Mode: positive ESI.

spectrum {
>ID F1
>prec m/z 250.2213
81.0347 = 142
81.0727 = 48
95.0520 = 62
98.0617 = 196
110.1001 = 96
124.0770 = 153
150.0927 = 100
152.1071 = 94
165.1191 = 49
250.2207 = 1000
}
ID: Unknown. Observed at 7.5 min.

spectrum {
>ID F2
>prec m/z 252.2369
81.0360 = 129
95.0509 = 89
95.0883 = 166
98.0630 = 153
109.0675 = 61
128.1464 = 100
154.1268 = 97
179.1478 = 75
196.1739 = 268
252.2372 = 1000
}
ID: Unassigned. Observed at 7.6 min.

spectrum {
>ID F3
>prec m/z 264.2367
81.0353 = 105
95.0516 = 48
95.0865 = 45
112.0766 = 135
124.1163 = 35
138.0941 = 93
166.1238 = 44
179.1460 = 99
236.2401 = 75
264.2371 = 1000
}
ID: Unknown. Observed at 7.9 min.

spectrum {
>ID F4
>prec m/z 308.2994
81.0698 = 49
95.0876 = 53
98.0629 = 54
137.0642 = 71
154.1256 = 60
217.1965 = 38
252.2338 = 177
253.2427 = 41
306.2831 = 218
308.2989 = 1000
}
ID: Low-mass fragments fit 81.0698 C6H9+. Observed at 9.0 min.

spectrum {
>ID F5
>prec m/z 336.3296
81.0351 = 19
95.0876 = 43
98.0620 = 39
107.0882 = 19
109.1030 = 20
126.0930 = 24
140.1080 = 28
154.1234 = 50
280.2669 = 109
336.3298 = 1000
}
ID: Precursor loses C4H8 to 280.2669. Observed at 9.5 min.

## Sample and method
Source given for the study: food metagenome
Mass spectrometer: maXis
Extract: ethanol
Method: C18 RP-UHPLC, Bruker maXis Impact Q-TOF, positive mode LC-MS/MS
Material: food and beverage
Study: Global Foodomics dataset 3500
